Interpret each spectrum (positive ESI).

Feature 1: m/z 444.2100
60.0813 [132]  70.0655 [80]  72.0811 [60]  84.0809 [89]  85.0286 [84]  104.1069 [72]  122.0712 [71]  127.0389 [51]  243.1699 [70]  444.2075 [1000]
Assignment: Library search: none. No confident formula. By mass alone: 104.1069 C5H14NO+, 85.0286 C4H5O2+, 84.0809 C5H10N+, 72.0811 C4H10N+, 70.0655 C4H8N+, 60.0813 C3H10N+. Eluted at 15 s.

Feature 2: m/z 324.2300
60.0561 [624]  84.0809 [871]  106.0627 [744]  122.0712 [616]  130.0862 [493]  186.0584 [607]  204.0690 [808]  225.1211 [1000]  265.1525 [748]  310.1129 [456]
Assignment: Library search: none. No confident formula. By mass alone: 84.0809 C5H10N+. Eluted at 16 s.

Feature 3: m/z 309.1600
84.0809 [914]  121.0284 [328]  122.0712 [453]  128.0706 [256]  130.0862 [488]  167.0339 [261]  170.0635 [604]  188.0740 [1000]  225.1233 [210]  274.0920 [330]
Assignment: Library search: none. No confident formula. By mass alone: 84.0809 C5H10N+. Eluted at 18 s.

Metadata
Species: Mus musculus
MS platform: Q Exactive
Preparation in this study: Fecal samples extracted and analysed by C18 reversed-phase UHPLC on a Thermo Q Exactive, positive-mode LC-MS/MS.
Sample: method: C18 RP UHPLC, Q Exactive, positive mode; latitude and longitude as deposited: 42.06 N, 87.67 W; material: feces; medium: regular chow diet; strain: C57BL/6N; treatment: control (no sleep disruption); time: before sleep disruption
Project: ONR MouseStudy
